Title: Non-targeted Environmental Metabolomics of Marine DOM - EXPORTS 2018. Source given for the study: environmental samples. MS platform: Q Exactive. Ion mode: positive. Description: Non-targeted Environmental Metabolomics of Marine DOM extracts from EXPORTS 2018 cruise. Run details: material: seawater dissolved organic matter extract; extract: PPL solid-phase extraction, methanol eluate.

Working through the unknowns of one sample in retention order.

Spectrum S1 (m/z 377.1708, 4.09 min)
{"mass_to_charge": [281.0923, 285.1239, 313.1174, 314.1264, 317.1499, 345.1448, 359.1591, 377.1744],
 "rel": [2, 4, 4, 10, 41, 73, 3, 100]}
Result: Neutral losses: CH4O to 345.1448, C2H4O2 to 317.1499. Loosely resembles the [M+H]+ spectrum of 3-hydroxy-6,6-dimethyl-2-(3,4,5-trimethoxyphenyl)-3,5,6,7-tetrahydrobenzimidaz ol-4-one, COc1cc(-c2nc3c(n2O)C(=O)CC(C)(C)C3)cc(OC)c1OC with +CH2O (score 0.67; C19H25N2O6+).

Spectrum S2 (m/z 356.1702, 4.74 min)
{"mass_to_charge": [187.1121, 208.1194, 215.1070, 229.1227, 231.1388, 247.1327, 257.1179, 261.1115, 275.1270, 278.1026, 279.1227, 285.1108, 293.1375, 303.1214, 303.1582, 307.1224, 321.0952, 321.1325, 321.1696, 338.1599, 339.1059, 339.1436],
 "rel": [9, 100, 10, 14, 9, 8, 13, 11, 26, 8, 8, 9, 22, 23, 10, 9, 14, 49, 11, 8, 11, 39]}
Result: C17H26NO7+; most likely C17H22O7 as [M+NH4]+. No structure assigned. (p = 0.97).
Fragment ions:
339.1436 C17H23O7+ loss of NH3
338.1599 C17H24NO6+ loss of H2O
321.1325 C17H21O6+ loss of H2O + NH3
293.1375 C16H21O5+ loss of CH5NO2
279.1227 C15H19O5+ loss of C2H7NO2
278.1026 C14H16NO5+ loss of C3H10O2
275.1270 C16H19O4+ loss of CH7NO3
261.1115 C15H17O4+ loss of C2H9NO3
257.1179 C16H17O3+ loss of CH9NO4
247.1327 C15H19O3+
231.1388 C15H19O2+
229.1227 C15H17O2+
215.1070 C14H15O2+
187.1121 C13H15O+

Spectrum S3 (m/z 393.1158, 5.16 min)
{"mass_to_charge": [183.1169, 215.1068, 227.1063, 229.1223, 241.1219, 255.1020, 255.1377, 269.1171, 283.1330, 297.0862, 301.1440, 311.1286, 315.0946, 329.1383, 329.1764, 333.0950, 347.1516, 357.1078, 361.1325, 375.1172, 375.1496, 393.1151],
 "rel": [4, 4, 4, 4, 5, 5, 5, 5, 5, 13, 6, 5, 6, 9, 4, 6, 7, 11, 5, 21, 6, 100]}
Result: Neutral losses: C2H4O2 to 333.0950.

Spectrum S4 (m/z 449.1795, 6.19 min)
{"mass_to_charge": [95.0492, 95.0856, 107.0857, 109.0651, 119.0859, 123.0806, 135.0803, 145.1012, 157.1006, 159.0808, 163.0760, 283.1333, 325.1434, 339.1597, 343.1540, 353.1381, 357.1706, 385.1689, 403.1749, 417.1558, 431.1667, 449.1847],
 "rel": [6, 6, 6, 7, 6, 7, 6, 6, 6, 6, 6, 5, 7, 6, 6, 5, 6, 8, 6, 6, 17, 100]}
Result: Neutral losses: CH2O2 to 403.1749. Fragments with one fitting formula: 145.1012 C11H13+, 135.0803 C9H11O+, 119.0859 C9H11+, 109.0651 C7H9O+, 107.0857 C8H11+, 95.0856 C7H11+, 95.0492 C6H7O+.

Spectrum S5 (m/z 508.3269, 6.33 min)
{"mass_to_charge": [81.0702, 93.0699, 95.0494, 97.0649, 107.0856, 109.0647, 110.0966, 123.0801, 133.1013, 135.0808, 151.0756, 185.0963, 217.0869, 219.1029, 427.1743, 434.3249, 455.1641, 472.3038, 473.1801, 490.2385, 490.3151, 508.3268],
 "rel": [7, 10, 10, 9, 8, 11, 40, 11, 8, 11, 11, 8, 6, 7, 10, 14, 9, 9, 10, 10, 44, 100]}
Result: Ion formula C28H46NO7+; adduct and structure open. (p = 0.95).
Structure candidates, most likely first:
Hemibrevetoxin B, C=CC=CCCC1OC2CCC3(C)OC4C(O)CC(CC(=C)C=O)OC4CC3OC2CCC1(C)O as [M+NH4]+ (6%)
Borrelidin J, CC(CC(C)CC(C)C(O)C(C#N)=CC=CCC(O)C1CCCC1C(=O)O)CC(C)C(O)CC(=O)O as [M+H]+ (5%)
something else (89%)
Fragment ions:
508.3268 C28H46NO7+ (precursor)
217.0869 C13H13O3+
185.0963 C13H13O+
151.0756 C9H11O2+
135.0808 C9H11O+
133.1013 C10H13+
110.0966 C7H12N+
109.0647 C7H9O+
107.0856 C8H11+
97.0649 C6H9O+
95.0494 C6H7O+
93.0699 C7H9+
81.0702 C6H9+

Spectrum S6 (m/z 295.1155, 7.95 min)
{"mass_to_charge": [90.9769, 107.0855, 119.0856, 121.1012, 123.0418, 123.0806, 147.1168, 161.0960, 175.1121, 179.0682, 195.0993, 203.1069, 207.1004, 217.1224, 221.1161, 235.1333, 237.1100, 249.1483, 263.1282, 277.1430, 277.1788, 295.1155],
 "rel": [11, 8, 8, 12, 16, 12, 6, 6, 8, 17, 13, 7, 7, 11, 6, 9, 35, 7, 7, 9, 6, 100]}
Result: Tentative composition C13H20NaO6+. (p = 0.59).
Fragment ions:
295.1155 C13H20NaO6+ (precursor)
237.1100 C11H18NaO4+ loss of C2H2O2
203.1069 C13H15O2+ loss of H5NaO4
195.0993 C9H16NaO3+
179.0682 C8H12NaO3+
175.1121 C12H15O+
161.0960 C11H13O+
147.1168 C11H15+
123.0418 C5H8NaO2+
121.1012 C9H13+
119.0856 C9H11+
107.0855 C8H11+

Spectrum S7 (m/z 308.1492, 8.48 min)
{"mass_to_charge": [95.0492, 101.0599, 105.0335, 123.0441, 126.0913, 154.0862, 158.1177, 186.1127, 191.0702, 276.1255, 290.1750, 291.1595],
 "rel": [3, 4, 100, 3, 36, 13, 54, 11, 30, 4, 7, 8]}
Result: C16H22NO5+; most likely C16H21NO5 as [M+H]+. No structure assigned. Class: Carboxylic acids and derivatives. (p = 0.88).
Fragment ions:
191.0702 C11H11O3+
186.1127 C9H16NO3+
158.1177 C8H16NO2+
154.0862 C8H12NO2+
126.0913 C7H12NO+
105.0335 C7H5O+

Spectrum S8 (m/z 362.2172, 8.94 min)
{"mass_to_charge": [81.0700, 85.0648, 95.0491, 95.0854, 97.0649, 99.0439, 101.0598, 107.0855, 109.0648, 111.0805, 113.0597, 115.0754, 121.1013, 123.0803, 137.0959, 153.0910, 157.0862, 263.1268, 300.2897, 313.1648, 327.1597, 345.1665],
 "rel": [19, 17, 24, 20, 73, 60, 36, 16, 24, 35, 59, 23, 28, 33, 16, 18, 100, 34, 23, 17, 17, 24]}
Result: C17H32NO7+; most likely C17H28O7 as [M+NH4]+. No structure assigned. (p = 0.80).
Fragment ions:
313.1648 C16H25O6+ loss of CH7NO
157.0862 C8H13O3+
153.0910 C9H13O2+
137.0959 C9H13O+
121.1013 C9H13+
115.0754 C6H11O2+
113.0597 C6H9O2+
111.0805 C7H11O+
109.0648 C7H9O+
107.0855 C8H11+
101.0598 C5H9O2+
99.0439 C5H7O2+
97.0649 C6H9O+
95.0854 C7H11+
95.0491 C6H7O+
85.0648 C5H9O+
81.0700 C6H9+

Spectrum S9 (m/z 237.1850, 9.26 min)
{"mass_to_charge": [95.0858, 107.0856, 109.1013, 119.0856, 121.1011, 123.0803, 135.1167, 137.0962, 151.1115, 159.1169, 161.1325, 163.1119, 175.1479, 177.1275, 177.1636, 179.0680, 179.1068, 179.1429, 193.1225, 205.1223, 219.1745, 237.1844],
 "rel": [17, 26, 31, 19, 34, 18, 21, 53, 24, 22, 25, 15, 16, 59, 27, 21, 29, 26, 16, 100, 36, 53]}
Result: Ion formula C15H25O2+; adduct and structure open. (p = 1.00).
Fragment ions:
237.1844 C15H25O2+ (precursor)
219.1745 C15H23O+ loss of H2O
193.1225 C12H17O2+ loss of C3H8
179.1429 C12H19O+ loss of C3H6O
179.1068 C11H15O2+ loss of C4H10
177.1636 C13H21+ loss of C2H4O2
177.1275 C12H17O+ loss of C3H8O
175.1479 C13H19+ loss of C2H6O2
163.1119 C11H15O+ loss of C4H10O
161.1325 C12H17+ loss of C3H8O2
159.1169 C12H15+ loss of C3H10O2
151.1115 C10H15O+ loss of C5H10O
137.0962 C9H13O+
135.1167 C10H15+
121.1011 C9H13+
119.0856 C9H11+
109.1013 C8H13+
107.0856 C8H11+
95.0858 C7H11+

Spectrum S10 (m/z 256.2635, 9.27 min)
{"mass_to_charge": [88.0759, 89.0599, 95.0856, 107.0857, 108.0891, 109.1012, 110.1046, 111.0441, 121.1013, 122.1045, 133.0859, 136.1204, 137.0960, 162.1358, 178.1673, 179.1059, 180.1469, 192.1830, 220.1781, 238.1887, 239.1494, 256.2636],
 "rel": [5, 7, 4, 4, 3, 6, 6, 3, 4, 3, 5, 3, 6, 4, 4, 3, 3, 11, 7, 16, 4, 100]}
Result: Tentative composition C16H34NO+. The call may need more than this one scan.

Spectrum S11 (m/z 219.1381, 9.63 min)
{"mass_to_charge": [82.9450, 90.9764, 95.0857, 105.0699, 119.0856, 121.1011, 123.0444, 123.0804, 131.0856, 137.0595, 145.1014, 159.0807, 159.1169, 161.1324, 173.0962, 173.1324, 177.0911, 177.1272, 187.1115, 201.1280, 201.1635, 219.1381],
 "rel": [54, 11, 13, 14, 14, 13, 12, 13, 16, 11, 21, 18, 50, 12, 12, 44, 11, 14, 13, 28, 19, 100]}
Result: Ion formula C14H19O2+; adduct and structure open. (p = 1.00).
Fragment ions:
219.1381 C14H19O2+ (precursor)
201.1280 C14H17O+ loss of H2O
187.1115 C13H15O+ loss of CH4O
177.1272 C12H17O+ loss of C2H2O
177.0911 C11H13O2+ loss of C3H6
173.1324 C13H17+ loss of CH2O2
173.0962 C12H13O+ loss of C2H6O
161.1324 C12H17+ loss of C2H2O2
159.1169 C12H15+ loss of C2H4O2
159.0807 C11H11O+ loss of C3H8O
145.1014 C11H13+ loss of C3H6O2
137.0595 C8H9O2+ loss of C6H10
131.0856 C10H11+ loss of C4H8O2
123.0444 C7H7O2+ loss of C7H12
121.1011 C9H13+ loss of C5H6O2
119.0856 C9H11+
105.0699 C8H9+
95.0857 C7H11+

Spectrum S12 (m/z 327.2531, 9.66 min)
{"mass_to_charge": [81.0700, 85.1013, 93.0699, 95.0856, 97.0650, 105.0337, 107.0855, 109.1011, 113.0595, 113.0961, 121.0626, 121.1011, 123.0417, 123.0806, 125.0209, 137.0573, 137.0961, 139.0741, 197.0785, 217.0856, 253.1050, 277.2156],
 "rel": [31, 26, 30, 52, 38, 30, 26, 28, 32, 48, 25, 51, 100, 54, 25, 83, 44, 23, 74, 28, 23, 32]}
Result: C19H35O4+; most likely C19H34O4 as [M+H]+. No structure assigned. (p = 0.72).
Fragment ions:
277.2156 C18H29O2+ loss of CH6O2
137.0961 C9H13O+
121.1011 C9H13+
113.0961 C7H13O+
113.0595 C6H9O2+
109.1011 C8H13+
107.0855 C8H11+
105.0337 C7H5O+
97.0650 C6H9O+
95.0856 C7H11+
93.0699 C7H9+
85.1013 C6H13+
81.0700 C6H9+

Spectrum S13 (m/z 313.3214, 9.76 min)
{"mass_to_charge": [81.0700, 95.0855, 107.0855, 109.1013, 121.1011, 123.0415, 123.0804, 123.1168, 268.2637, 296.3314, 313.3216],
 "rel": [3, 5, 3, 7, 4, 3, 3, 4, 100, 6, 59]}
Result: Tentatively N-[3-(dimethylamino)propyl]tetradecanamide, CCCCCCCCCCCCCC(=O)NCCCN(C)C or a related isomer (C19H40N2O, [M+H]+). Class: Fatty Acyls. (p = 0.59).
Structure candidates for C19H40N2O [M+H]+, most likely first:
N-[3-(dimethylamino)propyl]tetradecanamide, CCCCCCCCCCCCCC(=O)NCCCN(C)C (59%)
something else (41%)
Fragment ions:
313.3216 C19H41N2O+ (precursor)
268.2637 C17H34NO+ loss of C2H7N
123.1168 C9H15+
109.1013 C8H13+
95.0855 C7H11+

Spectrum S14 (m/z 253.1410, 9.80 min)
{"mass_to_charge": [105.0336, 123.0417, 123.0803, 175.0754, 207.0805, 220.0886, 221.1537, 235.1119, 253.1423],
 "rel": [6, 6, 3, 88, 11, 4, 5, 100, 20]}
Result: C12H22NaO4+; most likely C12H22O4 as [M+Na]+. No structure assigned. Much of the strong signal is not assigned to this ion.

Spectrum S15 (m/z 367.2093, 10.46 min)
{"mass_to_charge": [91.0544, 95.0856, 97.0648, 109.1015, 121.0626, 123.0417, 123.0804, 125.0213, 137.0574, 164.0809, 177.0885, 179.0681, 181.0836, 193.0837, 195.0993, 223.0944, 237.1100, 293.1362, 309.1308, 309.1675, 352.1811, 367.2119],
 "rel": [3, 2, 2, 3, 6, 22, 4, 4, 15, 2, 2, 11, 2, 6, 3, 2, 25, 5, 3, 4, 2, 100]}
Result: Fragments with one fitting formula: 109.1015 C8H13+, 97.0648 C6H9O+, 95.0856 C7H11+, 91.0544 C7H7+. Ranked ion formulas (unconfirmed): C18H32NaO6+ (score 0.16, explains 97%).

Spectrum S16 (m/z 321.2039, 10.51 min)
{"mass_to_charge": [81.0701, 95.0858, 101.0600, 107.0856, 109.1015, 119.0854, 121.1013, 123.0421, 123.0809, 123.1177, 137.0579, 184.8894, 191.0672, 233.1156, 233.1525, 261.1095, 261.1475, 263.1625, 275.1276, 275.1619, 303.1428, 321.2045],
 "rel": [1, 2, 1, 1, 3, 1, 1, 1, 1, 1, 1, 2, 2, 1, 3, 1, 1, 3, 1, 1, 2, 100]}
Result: Tentative composition C17H30NaO4+. Possibly formed in the source. (p = 0.60).
Fragment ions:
321.2045 C17H30NaO4+ (precursor)
275.1619 C15H24NaO3+ loss of C2H6O
263.1625 C14H24NaO3+ loss of C3H6O
233.1156 C12H18NaO3+ loss of C5H12O
191.0672 C9H12NaO3+
137.0579 C6H10NaO2+
123.1177 C9H15+
123.0421 C5H8NaO2+
121.1013 C9H13+
119.0854 C9H11+
109.1015 C8H13+
107.0856 C8H11+
101.0600 C5H9O2+
95.0858 C7H11+
81.0701 C6H9+

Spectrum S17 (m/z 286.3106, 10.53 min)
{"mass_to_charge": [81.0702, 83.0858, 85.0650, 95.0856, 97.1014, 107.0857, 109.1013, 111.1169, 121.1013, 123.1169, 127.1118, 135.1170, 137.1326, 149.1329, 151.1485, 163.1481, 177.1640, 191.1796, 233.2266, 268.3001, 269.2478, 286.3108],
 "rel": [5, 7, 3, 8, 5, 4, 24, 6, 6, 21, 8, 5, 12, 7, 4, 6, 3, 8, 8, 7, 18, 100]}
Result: Tentative composition C18H40NO+. (p = 0.65).
Fragment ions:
286.3108 C18H40NO+ (precursor)
268.3001 C18H38N+ loss of H2O
151.1485 C11H19+
137.1326 C10H17+
127.1118 C8H15O+
123.1169 C9H15+
111.1169 C8H15+
109.1013 C8H13+
97.1014 C7H13+
95.0856 C7H11+
85.0650 C5H9O+
83.0858 C6H11+
81.0702 C6H9+

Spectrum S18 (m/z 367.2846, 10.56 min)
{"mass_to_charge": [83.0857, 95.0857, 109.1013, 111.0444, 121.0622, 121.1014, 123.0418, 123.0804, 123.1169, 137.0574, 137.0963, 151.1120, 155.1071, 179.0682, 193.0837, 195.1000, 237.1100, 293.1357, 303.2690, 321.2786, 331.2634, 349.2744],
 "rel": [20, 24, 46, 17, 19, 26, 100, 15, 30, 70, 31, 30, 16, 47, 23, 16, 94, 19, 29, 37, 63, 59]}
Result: Tentative composition C22H39O4+. Another ion of the same compound would help confirm this. (p = 0.57).
Fragment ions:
349.2744 C22H37O3+ loss of H2O
331.2634 C22H35O2+ loss of 2 H2O
321.2786 C21H37O2+ loss of CH2O2
303.2690 C21H35O+ loss of CH2O2 + H2O
155.1071 C9H15O2+
151.1120 C10H15O+
137.0963 C9H13O+
123.1169 C9H15+
121.1014 C9H13+
111.0444 C6H7O2+
109.1013 C8H13+
95.0857 C7H11+
83.0857 C6H11+

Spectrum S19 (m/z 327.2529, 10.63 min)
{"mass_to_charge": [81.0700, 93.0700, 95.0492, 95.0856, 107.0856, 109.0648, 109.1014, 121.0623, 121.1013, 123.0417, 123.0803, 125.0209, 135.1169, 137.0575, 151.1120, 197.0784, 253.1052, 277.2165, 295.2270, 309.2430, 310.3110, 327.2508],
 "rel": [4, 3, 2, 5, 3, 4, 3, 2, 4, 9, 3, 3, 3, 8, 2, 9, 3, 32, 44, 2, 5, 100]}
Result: Neutral losses: CH4O to 295.2270. Ranked ion formulas (unconfirmed): C19H35O4+ (score 0.88, explains 67%). The first would be C19H34O4 as [M+H]+. If C19H35O4+: peaks explained: 309.2430 C19H33O3+, 295.2270 C18H31O3+, 277.2165 C18H29O2+, 151.1120 C10H15O+, 135.1169 C10H15+, 121.1013 C9H13+, 109.1014 C8H13+, 109.0648 C7H9O+, 107.0856 C8H11+, 95.0856 C7H11+, 95.0492 C6H7O+, 93.0700 C7H9+, 81.0700 C6H9+. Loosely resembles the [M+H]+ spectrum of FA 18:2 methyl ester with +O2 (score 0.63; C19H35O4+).

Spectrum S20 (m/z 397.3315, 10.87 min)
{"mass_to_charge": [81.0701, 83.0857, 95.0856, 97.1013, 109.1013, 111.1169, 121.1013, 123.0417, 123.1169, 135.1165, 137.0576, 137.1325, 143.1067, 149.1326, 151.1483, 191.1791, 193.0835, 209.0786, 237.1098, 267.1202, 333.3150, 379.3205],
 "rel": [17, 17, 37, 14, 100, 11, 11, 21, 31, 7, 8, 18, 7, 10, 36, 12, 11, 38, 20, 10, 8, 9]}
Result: C24H45O4+; most likely C24H44O4 as [M+H]+. No structure assigned. (p = 0.79).
Fragment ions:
379.3205 C24H43O3+ loss of H2O
333.3150 C23H41O+ loss of CH2O2 + H2O
191.1791 C14H23+
151.1483 C11H19+
149.1326 C11H17+
143.1067 C8H15O2+
137.1325 C10H17+
135.1165 C10H15+
123.1169 C9H15+
121.1013 C9H13+
111.1169 C8H15+
109.1013 C8H13+
97.1013 C7H13+
95.0856 C7H11+
83.0857 C6H11+
81.0701 C6H9+

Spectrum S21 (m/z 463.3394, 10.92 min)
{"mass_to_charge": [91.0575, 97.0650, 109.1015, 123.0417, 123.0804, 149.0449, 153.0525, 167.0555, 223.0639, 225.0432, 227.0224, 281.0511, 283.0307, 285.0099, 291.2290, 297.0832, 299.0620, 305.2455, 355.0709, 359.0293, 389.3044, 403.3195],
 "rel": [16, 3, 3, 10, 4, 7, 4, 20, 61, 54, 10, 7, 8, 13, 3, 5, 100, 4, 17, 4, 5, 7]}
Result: Reads as siloxane background ion. (p = 0.95)

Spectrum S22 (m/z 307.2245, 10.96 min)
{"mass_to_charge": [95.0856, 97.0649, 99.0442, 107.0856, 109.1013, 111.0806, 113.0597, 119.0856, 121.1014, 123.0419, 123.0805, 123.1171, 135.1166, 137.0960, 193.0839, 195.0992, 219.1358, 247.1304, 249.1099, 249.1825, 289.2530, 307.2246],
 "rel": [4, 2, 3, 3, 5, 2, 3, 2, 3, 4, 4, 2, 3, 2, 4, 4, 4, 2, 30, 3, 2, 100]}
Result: Fragments with one fitting formula: 123.1171 C9H15+, 113.0597 C6H9O2+, 111.0806 C7H11O+, 109.1013 C8H13+, 107.0856 C8H11+, 99.0442 C5H7O2+, 97.0649 C6H9O+, 95.0856 C7H11+.
